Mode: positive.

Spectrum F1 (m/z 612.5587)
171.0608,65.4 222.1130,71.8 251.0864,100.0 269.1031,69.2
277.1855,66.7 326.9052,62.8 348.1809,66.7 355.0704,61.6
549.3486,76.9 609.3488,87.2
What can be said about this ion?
Best ion formula, uncertain: C37H74NO5+. Some main peaks are unassigned, so the spectrum may be mixed. It comes off at 8.8 min.

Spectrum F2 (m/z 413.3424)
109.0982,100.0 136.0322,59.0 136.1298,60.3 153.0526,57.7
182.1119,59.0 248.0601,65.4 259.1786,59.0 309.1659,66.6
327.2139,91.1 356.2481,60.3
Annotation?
Best ion formula, uncertain: C28H45O2+. Some main peaks are unassigned, so the spectrum may be mixed. It comes off at 8.1 min.

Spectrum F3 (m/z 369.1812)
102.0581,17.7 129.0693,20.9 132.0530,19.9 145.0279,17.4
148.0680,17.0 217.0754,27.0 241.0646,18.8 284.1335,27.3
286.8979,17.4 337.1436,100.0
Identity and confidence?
Best ion formula, uncertain: C21H25N2O4+. It comes off at 5.4 min.

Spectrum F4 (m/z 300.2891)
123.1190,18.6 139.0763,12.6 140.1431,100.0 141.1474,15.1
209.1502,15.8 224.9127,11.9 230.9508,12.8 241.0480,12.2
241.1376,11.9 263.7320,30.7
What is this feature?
Best ion formula, uncertain: C18H38NO2+. Some main peaks are unassigned, so the spectrum may be mixed. It comes off at 4.5 min.

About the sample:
The study covers: Acropora, Porites
Acquired on: maXis
This injection: extract: 70% methanol; method: maXis qTOF positive mode; setting: Starbuck island; transect sample: D; material: coral or algae tissue disc
Title: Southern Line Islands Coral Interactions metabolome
